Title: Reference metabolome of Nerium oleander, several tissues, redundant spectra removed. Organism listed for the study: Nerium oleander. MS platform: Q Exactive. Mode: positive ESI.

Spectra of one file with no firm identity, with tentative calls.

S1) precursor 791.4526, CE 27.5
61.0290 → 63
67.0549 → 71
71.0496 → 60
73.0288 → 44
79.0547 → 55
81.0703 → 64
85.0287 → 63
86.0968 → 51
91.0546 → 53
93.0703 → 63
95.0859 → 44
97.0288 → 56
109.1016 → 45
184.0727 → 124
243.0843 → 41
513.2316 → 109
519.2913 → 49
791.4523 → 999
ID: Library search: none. No confident formula. Low-mass fragments fit 109.1016 C8H13+, 97.0288 C5H5O2+, 95.0859 C7H11+, 93.0703 C7H9+, 91.0546 C7H7+, 86.0968 C5H12N+, 85.0287 C4H5O2+, 81.0703 C6H9+, 79.0547 C6H7+, 73.0288 C3H5O2+, 71.0496 C4H7O+.

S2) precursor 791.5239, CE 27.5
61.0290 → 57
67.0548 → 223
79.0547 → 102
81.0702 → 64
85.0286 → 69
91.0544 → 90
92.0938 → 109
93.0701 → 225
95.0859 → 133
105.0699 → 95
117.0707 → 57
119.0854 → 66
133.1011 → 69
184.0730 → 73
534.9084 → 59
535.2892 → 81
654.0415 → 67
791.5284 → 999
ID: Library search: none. No confident formula. Low-mass fragments fit 133.1011 C10H13+, 119.0854 C9H11+, 105.0699 C8H9+, 95.0859 C7H11+, 93.0701 C7H9+, 91.0544 C7H7+, 85.0286 C4H5O2+, 81.0702 C6H9+, 79.0547 C6H7+.

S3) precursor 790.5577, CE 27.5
60.0815 → 84 <C3H10N+>
71.0734 → 40
86.0967 → 415 <C5H12N+>
98.9842 → 33
124.9996 → 325 <C2H6O4P+>
184.0728 → 999 <C5H15NO4P+>
772.5472 → 82 <C42H79NO9P+>
790.5629 → 78 <C42H81NO10P+ precursor>
ID: Tentatively the lipid PC 34:2;O2 (C42H80NO10P, [M+H]+). (p = 0.64)

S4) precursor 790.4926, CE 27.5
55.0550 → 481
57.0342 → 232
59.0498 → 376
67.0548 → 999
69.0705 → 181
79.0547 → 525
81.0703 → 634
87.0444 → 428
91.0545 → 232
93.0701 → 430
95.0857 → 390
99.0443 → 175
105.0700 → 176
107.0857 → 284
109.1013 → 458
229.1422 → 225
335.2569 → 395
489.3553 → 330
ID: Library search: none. No confident formula. Low-mass fragments fit 109.1013 C8H13+, 107.0857 C8H11+, 105.0700 C8H9+, 99.0443 C5H7O2+, 95.0857 C7H11+, 93.0701 C7H9+, 91.0545 C7H7+, 87.0444 C4H7O2+, 81.0703 C6H9+, 79.0547 C6H7+.

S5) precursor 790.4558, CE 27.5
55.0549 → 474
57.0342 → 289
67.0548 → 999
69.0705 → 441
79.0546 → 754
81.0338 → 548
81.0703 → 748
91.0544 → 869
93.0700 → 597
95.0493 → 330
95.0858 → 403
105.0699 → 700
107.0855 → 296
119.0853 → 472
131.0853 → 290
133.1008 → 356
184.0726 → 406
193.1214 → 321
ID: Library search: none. No confident formula. Low-mass fragments fit 133.1008 C10H13+, 131.0853 C10H11+, 119.0853 C9H11+, 107.0855 C8H11+, 105.0699 C8H9+, 95.0858 C7H11+, 95.0493 C6H7O+, 93.0700 C7H9+, 91.0544 C7H7+, 81.0703 C6H9+, 81.0338 C5H5O+, 79.0546 C6H7+.

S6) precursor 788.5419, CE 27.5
60.0814 → 67 <C3H10N+>
86.0967 → 461 <C5H12N+>
98.9842 → 39
124.9996 → 304 <C2H6O4P+>
184.0728 → 999 <C5H15NO4P+>
788.5372 → 63 <C42H79NO10P+ precursor>
ID: Probably PS 36:2, C42H78NO10P, as [M+H]+. (p = 0.83)

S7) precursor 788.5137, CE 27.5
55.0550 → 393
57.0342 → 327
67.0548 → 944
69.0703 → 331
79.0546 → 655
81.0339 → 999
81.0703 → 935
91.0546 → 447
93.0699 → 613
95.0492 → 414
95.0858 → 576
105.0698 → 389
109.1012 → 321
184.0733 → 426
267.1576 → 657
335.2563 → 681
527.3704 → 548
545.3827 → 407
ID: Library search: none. No confident formula. Low-mass fragments fit 109.1012 C8H13+, 105.0698 C8H9+, 95.0858 C7H11+, 95.0492 C6H7O+, 93.0699 C7H9+, 91.0546 C7H7+, 81.0703 C6H9+, 81.0339 C5H5O+, 79.0546 C6H7+, 69.0703 C5H9+.

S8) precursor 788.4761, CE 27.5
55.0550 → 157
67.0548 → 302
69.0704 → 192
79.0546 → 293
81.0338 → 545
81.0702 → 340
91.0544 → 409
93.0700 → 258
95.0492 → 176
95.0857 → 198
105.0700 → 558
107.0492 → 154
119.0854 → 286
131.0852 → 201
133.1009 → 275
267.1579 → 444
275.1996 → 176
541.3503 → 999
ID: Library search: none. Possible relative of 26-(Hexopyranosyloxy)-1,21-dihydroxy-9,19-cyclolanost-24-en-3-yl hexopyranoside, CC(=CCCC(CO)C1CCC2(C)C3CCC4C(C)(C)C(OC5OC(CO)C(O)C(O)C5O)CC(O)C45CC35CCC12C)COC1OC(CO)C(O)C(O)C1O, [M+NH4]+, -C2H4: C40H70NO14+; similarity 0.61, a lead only. No confident formula. Low-mass fragments fit 133.1009 C10H13+, 131.0852 C10H11+, 119.0854 C9H11+, 107.0492 C7H7O+, 105.0700 C8H9+, 95.0857 C7H11+, 95.0492 C6H7O+, 93.0700 C7H9+, 91.0544 C7H7+, 81.0702 C6H9+, 81.0338 C5H5O+, 79.0546 C6H7+.

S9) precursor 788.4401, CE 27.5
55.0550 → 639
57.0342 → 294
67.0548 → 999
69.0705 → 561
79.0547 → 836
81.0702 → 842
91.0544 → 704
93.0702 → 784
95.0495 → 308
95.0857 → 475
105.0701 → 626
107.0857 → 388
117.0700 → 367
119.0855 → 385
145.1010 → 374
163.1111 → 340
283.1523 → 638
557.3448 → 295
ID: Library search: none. No confident formula. Low-mass fragments fit 145.1010 C11H13+, 119.0855 C9H11+, 117.0700 C9H9+, 107.0857 C8H11+, 105.0701 C8H9+, 95.0857 C7H11+, 95.0495 C6H7O+, 93.0702 C7H9+, 91.0544 C7H7+, 81.0702 C6H9+, 79.0547 C6H7+.

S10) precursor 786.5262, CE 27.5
60.0814 → 89 <C3H10N+>
71.0735 → 49
86.0967 → 517 <C5H12N+>
98.9842 → 47 <H4O4P+>
124.9995 → 416 <C2H6O4P+>
184.0726 → 999 <C5H15NO4P+>
786.5267 → 142 <C42H77NO10P+ precursor>
ID: Probably PC 34:4;O2, C42H76NO10P, as [M+H]+. (p = 0.80)

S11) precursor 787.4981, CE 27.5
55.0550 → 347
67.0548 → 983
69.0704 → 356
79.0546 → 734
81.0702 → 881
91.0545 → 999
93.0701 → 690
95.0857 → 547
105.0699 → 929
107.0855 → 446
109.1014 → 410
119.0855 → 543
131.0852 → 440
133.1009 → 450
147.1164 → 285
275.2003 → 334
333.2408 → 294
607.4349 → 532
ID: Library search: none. No confident formula. Mass differences fit C6H12O6 to 607.4349. Low-mass fragments fit 147.1164 C11H15+, 133.1009 C10H13+, 131.0852 C10H11+, 119.0855 C9H11+, 109.1014 C8H13+, 107.0855 C8H11+, 105.0699 C8H9+, 95.0857 C7H11+, 93.0701 C7H9+, 91.0545 C7H7+, 81.0702 C6H9+, 79.0546 C6H7+.

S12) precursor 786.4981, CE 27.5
55.0549 → 505 <C4H7+>
67.0548 → 999 <C5H7+>
79.0546 → 893 <C6H7+>
81.0339 → 615 <C5H5O+>
81.0702 → 865 <C6H9+>
91.0544 → 600 <C7H7+>
93.0701 → 928 <C7H9+>
95.0857 → 667 <C7H11+>
105.0700 → 440 <C8H9+>
107.0856 → 487 <C8H11+>
119.0854 → 340 <C9H11+>
121.1009 → 321 <C9H13+>
135.1166 → 320 <C10H15+>
145.1008 → 311 <C11H13+>
335.2572 → 532 <C21H35O3+>
427.1948 → 448 <C21H31O9+>
543.3654 → 666
687.4074 → 434 <C39H59O10+>
ID: Ion C41H72NO13+, likely [M+NH4]+ of C41H68O13; structure open. (p = 0.78)

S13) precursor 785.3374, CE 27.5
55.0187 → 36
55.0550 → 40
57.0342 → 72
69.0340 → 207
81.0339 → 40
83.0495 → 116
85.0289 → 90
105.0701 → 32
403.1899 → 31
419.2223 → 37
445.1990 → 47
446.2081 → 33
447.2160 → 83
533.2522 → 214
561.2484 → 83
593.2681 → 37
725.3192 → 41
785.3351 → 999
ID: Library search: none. No confident formula. Mass differences fit C2H4O2 to 725.3192. Low-mass fragments fit 105.0701 C8H9+, 85.0289 C4H5O2+, 83.0495 C5H7O+, 81.0339 C5H5O+.

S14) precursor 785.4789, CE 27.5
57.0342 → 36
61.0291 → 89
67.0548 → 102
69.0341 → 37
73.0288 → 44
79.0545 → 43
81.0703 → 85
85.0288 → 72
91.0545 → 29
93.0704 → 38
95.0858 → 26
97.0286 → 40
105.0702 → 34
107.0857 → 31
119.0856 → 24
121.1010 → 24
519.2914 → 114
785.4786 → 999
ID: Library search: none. No confident formula. Low-mass fragments fit 121.1010 C9H13+, 119.0856 C9H11+, 107.0857 C8H11+, 105.0702 C8H9+, 97.0286 C5H5O2+, 95.0858 C7H11+, 91.0545 C7H7+, 85.0288 C4H5O2+, 81.0703 C6H9+, 79.0545 C6H7+, 73.0288 C3H5O2+.

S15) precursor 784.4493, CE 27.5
57.0342 → 308 <C3H5O+>
57.0706 → 536 <C4H9+>
67.0548 → 412 <C5H7+>
71.0860 → 351 <C5H11+>
79.0546 → 359 <C6H7+>
81.0339 → 810 <C5H5O+>
81.0703 → 597 <C6H9+>
83.0859 → 394 <C6H11+>
91.0544 → 470 <C7H7+>
95.0493 → 313 <C6H7O+>
95.0856 → 405 <C7H11+>
105.0699 → 309 <C8H9+>
119.0854 → 307 <C9H11+>
193.1218 → 529 <C12H17O2+>
211.1323 → 543 <C12H19O3+>
285.1687 → 569 <C15H25O5+>
313.2725 → 726 <C19H37O3+>
523.3972 → 999
ID: Tentatively the lipid SQDG 28:2;O2 (C37H66O14S, [M+NH4]+). (p = 0.72)

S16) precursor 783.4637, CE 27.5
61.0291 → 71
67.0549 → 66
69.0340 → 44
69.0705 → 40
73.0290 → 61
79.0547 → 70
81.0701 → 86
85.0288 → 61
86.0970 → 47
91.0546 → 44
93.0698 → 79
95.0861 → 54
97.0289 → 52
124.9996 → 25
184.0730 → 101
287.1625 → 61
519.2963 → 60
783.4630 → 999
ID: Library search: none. No confident formula. Low-mass fragments fit 97.0289 C5H5O2+, 93.0698 C7H9+, 91.0546 C7H7+, 85.0288 C4H5O2+, 81.0701 C6H9+, 79.0547 C6H7+.

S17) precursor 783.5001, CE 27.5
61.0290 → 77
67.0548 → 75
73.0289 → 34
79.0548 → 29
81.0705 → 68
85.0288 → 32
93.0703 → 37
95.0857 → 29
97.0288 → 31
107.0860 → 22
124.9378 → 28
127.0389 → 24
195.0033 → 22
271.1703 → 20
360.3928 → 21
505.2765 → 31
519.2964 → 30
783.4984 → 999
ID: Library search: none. No confident formula. Low-mass fragments fit 127.0389 C6H7O3+, 107.0860 C8H11+, 97.0288 C5H5O2+, 95.0857 C7H11+, 93.0703 C7H9+, 85.0288 C4H5O2+, 73.0289 C3H5O2+.

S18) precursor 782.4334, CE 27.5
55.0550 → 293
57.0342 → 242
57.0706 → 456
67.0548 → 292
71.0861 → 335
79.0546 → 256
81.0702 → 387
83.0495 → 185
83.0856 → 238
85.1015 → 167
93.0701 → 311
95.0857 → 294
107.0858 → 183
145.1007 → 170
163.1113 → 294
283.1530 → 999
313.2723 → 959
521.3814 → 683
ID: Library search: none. No confident formula. Low-mass fragments fit 163.1113 C11H15O+, 145.1007 C11H13+, 107.0858 C8H11+, 95.0857 C7H11+, 93.0701 C7H9+, 85.1015 C6H13+, 83.0856 C6H11+, 83.0495 C5H7O+, 81.0702 C6H9+, 79.0546 C6H7+.

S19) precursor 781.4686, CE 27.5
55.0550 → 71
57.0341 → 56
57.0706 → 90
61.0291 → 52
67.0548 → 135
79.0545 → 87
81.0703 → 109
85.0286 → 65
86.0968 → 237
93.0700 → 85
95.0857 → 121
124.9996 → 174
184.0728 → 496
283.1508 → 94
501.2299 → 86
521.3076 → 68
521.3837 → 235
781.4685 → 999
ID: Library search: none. No confident formula. Low-mass fragments fit 95.0857 C7H11+, 93.0700 C7H9+, 86.0968 C5H12N+, 85.0286 C4H5O2+, 81.0703 C6H9+, 79.0545 C6H7+.

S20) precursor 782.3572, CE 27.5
167.0697 → 999 <C9H11O3+>
193.0852 → 49 <C11H13O3+>
211.0957 → 100 <C11H15O4+>
ID: Ion formula probably C38H56NO16+. (p = 0.67)

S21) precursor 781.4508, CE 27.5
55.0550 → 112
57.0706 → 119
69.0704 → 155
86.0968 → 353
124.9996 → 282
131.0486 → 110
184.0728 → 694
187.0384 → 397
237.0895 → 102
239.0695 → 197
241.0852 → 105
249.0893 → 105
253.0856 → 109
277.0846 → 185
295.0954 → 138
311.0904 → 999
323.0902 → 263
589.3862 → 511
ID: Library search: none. No confident formula. Low-mass fragments fit 86.0968 C5H12N+.

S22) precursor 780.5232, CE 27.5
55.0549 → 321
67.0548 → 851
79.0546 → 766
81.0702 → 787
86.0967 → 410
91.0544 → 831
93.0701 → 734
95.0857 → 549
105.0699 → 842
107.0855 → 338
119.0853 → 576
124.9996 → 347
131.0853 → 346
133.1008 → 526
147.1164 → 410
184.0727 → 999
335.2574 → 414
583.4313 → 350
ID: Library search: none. No confident formula. Low-mass fragments fit 147.1164 C11H15+, 133.1008 C10H13+, 131.0853 C10H11+, 119.0853 C9H11+, 107.0855 C8H11+, 105.0699 C8H9+, 95.0857 C7H11+, 93.0701 C7H9+, 91.0544 C7H7+, 86.0967 C5H12N+, 81.0702 C6H9+, 79.0546 C6H7+.

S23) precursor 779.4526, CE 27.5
57.0342 → 33 <C3H5O+>
61.0291 → 71 <C2H5O2+>
67.0548 → 49 <C5H7+>
69.0341 → 42 <C4H5O+>
73.0288 → 45 <C3H5O2+>
79.0546 → 50 <C6H7+>
81.0338 → 41 <C5H5O+>
81.0702 → 62 <C6H9+>
85.0287 → 67 <C4H5O2+>
91.0392 → 34 <C3H7O3+>
91.0545 → 38 <C7H7+>
93.0700 → 54 <C7H9+>
95.0857 → 35 <C7H11+>
97.0285 → 75 <C5H5O2+>
283.1502 → 63
501.2292 → 80 <C22H38NaO11+>
519.2904 → 92 <C27H44NaO8+>
779.4522 → 999 <C40H68NaO13+ precursor>
ID: Ion C40H68NaO13+, likely [M+Na]+ of C40H68O13; structure open. (p = 0.81)

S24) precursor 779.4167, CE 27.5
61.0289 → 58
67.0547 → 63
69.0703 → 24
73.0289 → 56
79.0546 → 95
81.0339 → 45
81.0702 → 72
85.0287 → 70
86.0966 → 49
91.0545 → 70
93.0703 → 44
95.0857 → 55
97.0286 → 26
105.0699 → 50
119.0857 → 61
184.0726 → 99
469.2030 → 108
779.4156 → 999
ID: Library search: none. No confident formula. Low-mass fragments fit 119.0857 C9H11+, 105.0699 C8H9+, 97.0286 C5H5O2+, 95.0857 C7H11+, 93.0703 C7H9+, 91.0545 C7H7+, 86.0966 C5H12N+, 85.0287 C4H5O2+, 81.0702 C6H9+, 81.0339 C5H5O+, 79.0546 C6H7+, 73.0289 C3H5O2+, 69.0703 C5H9+, 67.0547 C5H7+, 61.0289 C2H5O2+.

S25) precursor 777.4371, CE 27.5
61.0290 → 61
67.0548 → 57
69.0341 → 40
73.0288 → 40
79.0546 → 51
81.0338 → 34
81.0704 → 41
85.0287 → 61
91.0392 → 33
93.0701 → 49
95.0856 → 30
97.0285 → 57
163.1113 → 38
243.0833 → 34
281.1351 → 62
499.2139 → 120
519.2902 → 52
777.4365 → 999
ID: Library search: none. No confident formula. Low-mass fragments fit 163.1113 C11H15O+, 97.0285 C5H5O2+, 95.0856 C7H11+, 93.0701 C7H9+, 91.0392 C3H7O3+, 85.0287 C4H5O2+, 81.0338 C5H5O+, 79.0546 C6H7+, 73.0288 C3H5O2+.
